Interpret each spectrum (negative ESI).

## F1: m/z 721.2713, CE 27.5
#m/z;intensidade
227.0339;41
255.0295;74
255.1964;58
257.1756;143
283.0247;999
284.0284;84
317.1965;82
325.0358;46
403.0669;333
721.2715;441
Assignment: Formula candidates: C36H41N4O12- (score 0.08, explains 97%).

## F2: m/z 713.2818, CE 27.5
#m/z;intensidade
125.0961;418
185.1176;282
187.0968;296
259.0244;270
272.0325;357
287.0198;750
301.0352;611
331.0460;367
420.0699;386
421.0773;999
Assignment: Formula candidates: C38H41N4O10- (score 0.21, explains 100%).

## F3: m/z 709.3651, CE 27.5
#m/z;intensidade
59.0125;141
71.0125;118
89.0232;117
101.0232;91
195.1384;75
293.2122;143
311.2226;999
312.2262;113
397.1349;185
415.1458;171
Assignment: Ion formula probably C33H57O16-. (p = 0.56).
Peaks: m/z 195.1384 C12H19O2-; m/z 293.2122 C18H29O3-; m/z 311.2226 C18H31O4-; m/z 397.1349 C15H25O12-; m/z 415.1458 C15H27O13-

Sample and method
Study organism: Bombax ceiba
MS platform: Q Exactive
Study: Reference metabolome of Bombax ceiba, several tissues, redundant spectra removed
